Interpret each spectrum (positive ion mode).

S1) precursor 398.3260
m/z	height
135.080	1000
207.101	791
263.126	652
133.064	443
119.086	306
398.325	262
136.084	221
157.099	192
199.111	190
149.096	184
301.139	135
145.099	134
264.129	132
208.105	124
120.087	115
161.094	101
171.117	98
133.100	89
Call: Tentative composition C23H44NO4+. Estimated probability 0.57. RT = 1.2 min.
Assigned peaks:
m/z 119.086 C9H11+
m/z 133.064 C9H9O+
m/z 133.100 C10H13+
m/z 135.080 C9H11O+
m/z 149.096 C10H13O+
m/z 171.117 C13H15+
m/z 199.111 C14H15O+
m/z 207.101 C12H15O3+
m/z 398.325 C23H44NO4+ (precursor)

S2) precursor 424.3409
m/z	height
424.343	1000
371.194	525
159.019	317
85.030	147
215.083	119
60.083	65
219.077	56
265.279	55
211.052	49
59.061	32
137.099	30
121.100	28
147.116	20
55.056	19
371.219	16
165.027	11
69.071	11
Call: Tentative composition C25H46NO4+. A better scan would help confirm this. Much of the strong signal is not assigned to this ion. RT = 1.3 min

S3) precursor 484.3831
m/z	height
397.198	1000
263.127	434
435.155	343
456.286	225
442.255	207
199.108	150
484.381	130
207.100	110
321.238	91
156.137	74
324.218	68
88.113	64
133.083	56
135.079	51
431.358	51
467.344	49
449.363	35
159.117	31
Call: Tentative composition C24H54NO8+. A better scan would help confirm this. Much of the strong signal is not assigned to this ion. RT = 1.2 min

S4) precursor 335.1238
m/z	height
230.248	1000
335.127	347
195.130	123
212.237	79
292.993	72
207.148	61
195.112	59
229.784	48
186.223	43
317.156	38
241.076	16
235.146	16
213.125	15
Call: Ion formula C19H20NaO4+; adduct and structure open. Another ion of the same compound would help confirm this. Much of the strong signal is not assigned to this ion. RT = 1.1 min

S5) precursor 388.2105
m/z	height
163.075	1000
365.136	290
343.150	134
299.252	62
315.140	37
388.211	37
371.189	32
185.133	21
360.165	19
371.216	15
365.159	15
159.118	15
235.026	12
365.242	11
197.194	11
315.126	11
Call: Tentative composition C22H30NO5+. Estimated probability 0.82. RT = 1.0 min.
Assigned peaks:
m/z 163.075 C10H11O2+
m/z 388.211 C22H30NO5+ (precursor)

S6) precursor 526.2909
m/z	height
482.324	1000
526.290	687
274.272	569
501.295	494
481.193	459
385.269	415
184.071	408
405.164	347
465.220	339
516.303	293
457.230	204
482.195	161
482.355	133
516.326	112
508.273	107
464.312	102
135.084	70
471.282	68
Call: Tentative composition C27H45NO7P+. Much of the strong signal is not assigned to this ion. RT = 1.3 min

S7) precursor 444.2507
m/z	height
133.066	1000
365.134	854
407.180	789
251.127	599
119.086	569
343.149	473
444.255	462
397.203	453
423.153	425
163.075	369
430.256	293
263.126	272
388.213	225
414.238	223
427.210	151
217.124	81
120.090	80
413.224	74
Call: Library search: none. No formula scored well. Fragments with one fitting formula: 119.086 C9H11+. RT = 1.0 min

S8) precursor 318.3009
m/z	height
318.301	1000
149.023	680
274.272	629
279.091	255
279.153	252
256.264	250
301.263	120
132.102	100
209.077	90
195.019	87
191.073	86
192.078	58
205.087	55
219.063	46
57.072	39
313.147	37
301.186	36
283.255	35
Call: C18H40NO3+; most likely C18H40NO3 as [M]+. No structure assigned. RT = 1.1 min

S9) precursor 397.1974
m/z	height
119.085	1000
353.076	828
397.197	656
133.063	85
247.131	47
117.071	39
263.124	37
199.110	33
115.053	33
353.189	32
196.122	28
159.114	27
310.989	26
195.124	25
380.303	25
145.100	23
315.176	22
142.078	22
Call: Ion formula C24H29O5+; adduct and structure open. A better scan would help confirm this. Estimated probability 0.92. RT = 0.7 min.
Candidates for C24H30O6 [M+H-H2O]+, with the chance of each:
Dimethyldibenzylidene sorbitol, Cc1ccc(C2OC3COC(c4ccc(C)c(C)c4)OC3C(C(O)CO)O2)cc1C: 0.17
Cc1ccc(C)c(C2OC3COC(c4cc(C)ccc4C)OC3C(C(O)CO)O2)c1: 0.06
something else: 0.77
Assigned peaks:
m/z 119.085 C9H11+
m/z 247.131 C15H19O3+
m/z 397.197 C24H29O5+ (precursor)

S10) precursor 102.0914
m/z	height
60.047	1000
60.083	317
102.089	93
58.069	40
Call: Tentative composition C5H12NO+. Much of the strong signal is not assigned to this ion. RT = 1.1 min

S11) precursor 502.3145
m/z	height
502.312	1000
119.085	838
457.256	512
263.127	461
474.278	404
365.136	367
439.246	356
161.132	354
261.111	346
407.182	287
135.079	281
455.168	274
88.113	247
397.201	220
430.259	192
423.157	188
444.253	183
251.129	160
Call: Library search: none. Formula candidates: C29H44NO6+ (score 0.38, explains 63%). Losses from the precursor: C2H7N to 457.256. Fragments with one fitting formula: 161.132 C12H17+, 119.085 C9H11+, 88.113 C5H14N+. RT = 1.0 min

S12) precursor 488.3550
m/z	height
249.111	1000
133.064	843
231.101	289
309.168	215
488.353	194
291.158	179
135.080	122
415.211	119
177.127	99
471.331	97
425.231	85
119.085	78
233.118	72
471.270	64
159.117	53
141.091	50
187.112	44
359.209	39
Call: Tentative composition C26H50NO7+. This spectrum alone may not be enough to confirm it. Estimated probability 0.63. RT = 1.2 min.
Candidates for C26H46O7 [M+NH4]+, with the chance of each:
CC(C)(C)CC(C)(C)c1ccc(OCCOCCOCCOCCOCCOCCO)cc1: 0.40
something else: 0.60
Assigned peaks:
m/z 119.085 C9H11+
m/z 133.064 C9H9O+
m/z 135.080 C9H11O+
m/z 141.091 C8H13O2+
m/z 159.117 C12H15+
m/z 177.127 C12H17O+
m/z 187.112 C13H15O+
m/z 231.101 C14H15O3+
m/z 233.118 C14H17O3+
m/z 249.111 C14H17O4+
m/z 471.331 C26H47O7+ (NH3 lost)
m/z 488.353 C26H50NO7+ (precursor)

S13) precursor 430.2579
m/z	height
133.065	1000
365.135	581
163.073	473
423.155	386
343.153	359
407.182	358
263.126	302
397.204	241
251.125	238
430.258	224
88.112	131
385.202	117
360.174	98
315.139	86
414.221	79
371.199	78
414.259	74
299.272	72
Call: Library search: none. No formula scored well. Losses from the precursor: C2H7N to 385.202. Fragments with one fitting formula: 88.112 C5H14N+. RT = 1.0 min

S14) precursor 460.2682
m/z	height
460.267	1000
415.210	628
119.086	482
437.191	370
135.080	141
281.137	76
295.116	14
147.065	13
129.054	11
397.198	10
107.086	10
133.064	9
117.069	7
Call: Tentative composition C26H38NO6+. Estimated probability 0.59. RT = 0.6 min.
Assigned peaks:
m/z 119.086 C9H11+
m/z 135.080 C9H11O+
m/z 281.137 C15H21O5+
m/z 415.210 C24H31O6+ (C2H7N lost)
m/z 460.267 C26H38NO6+ (precursor)

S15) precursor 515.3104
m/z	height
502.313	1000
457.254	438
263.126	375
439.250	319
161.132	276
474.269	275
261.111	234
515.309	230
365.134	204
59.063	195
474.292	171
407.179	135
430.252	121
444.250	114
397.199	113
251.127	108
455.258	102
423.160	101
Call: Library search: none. No formula scored well. Fragments with one fitting formula: 161.132 C12H17+. RT = 1.0 min

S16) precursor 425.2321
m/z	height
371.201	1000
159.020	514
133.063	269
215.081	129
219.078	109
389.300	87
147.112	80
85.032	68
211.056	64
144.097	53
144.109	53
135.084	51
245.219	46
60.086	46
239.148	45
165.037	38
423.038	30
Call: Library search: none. No formula scored well. Losses from the precursor: 3 H2O to 371.201. Fragments with one fitting formula: 147.112 C6H15N2O2+. RT = 1.3 min

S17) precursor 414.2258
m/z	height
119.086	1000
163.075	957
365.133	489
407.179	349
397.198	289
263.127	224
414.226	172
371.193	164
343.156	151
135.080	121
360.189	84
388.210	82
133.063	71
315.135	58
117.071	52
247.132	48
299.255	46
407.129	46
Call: C24H32NO5+; most likely C24H28O5 as [M+NH4]+. No structure assigned. A better scan would help confirm this. Estimated probability 0.86. RT = 1.0 min.
Assigned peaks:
m/z 117.071 C9H9+
m/z 119.086 C9H11+
m/z 133.063 C9H9O+
m/z 135.080 C9H11O+
m/z 163.075 C10H11O2+
m/z 247.132 C15H19O3+
m/z 263.127 C15H19O4+
m/z 315.135 C22H19O2+ (C2H13NO3 lost)
m/z 388.210 C22H30NO5+ (C2H2 lost)
m/z 397.198 C24H29O5+ (NH3 lost)
m/z 414.226 C24H32NO5+ (precursor)

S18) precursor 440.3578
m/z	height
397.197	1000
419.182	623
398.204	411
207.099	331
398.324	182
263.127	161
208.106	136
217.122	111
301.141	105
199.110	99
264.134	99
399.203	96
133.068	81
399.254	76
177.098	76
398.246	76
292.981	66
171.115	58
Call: Tentative composition C22H50NO7+. A better scan would help confirm this. Much of the strong signal is not assigned to this ion. RT = 1.2 min

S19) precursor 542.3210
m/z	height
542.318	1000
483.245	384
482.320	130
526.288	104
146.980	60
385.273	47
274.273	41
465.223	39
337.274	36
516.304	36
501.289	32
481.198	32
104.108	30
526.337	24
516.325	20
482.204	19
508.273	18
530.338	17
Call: A weak lead: LPC 18:2, C26H50NO7P, [M+Na]+. Estimated probability 0.58. RT = 1.3 min.
Assigned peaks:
m/z 104.108 C5H14NO+
m/z 274.273 C16H36NO2+
m/z 337.274 C21H37O3+
m/z 483.245 C23H41NaO7P+ (C3H9N lost)
m/z 516.304 C24H48NNaO7P+ (C2H2 lost)
m/z 526.288 C25H46NNaO7P+ (CH4 lost)
m/z 542.318 C26H50NNaO7P+ (precursor)

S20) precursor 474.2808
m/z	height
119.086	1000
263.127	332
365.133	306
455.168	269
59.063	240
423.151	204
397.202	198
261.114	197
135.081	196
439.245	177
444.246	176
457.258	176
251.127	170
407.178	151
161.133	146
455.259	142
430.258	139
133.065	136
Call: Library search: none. No formula scored well. Losses from the precursor: NH3 to 457.258, H2O + NH3 to 439.245. Fragments with one fitting formula: 161.133 C12H17+, 135.081 C9H11O+, 119.086 C9H11+. RT = 1.0 min

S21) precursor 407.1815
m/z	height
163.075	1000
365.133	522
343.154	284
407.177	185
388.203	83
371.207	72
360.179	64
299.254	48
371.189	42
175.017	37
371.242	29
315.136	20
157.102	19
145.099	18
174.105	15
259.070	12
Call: C23H28NaO5+; most likely C23H28O5 as [M+Na]+. No structure assigned. Another ion of the same compound would help confirm this. Estimated probability 0.71. RT = 1.0 min.
Assigned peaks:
m/z 163.075 C10H11O2+
m/z 343.154 C20H23O5+ (C3H5Na lost)
m/z 365.133 C20H22NaO5+ (C3H6 lost)

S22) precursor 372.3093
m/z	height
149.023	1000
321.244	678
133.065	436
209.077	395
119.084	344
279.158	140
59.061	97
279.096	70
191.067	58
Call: Tentative composition C21H42NO4+. A better scan would help confirm this. RT = 1.2 min

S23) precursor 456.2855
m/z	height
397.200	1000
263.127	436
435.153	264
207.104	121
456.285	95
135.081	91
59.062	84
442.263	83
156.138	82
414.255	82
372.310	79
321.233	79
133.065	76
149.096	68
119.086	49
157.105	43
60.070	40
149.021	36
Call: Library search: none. Formula candidates: C24H43NO5P+ (score 0.13, explains 68%). Fragments with one fitting formula: 135.081 C9H11O+. RT = 1.2 min

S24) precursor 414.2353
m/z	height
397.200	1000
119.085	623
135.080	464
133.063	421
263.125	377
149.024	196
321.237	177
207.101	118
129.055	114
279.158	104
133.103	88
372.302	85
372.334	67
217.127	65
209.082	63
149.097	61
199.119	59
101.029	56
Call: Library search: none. No formula scored well. Fragments with one fitting formula: 149.097 C10H13O+, 119.085 C9H11+. RT = 1.2 min

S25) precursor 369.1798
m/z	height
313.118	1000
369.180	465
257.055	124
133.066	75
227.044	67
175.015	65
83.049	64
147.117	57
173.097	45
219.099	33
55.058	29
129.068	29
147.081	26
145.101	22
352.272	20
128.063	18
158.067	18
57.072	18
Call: Tentative composition C21H25N2O4+. Estimated probability 0.73. RT = 0.8 min.
Assigned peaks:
m/z 83.049 C5H7O+
m/z 133.066 C9H9O+
m/z 147.117 C11H15+
m/z 173.097 C12H13O+
m/z 227.044 C12H7N2O3+
m/z 257.055 C13H9N2O4+
m/z 313.118 C17H17N2O4+ (C4H8 lost)
m/z 369.180 C21H25N2O4+ (precursor)

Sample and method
Sample origin: Homo sapiens
Material: plasma
Project: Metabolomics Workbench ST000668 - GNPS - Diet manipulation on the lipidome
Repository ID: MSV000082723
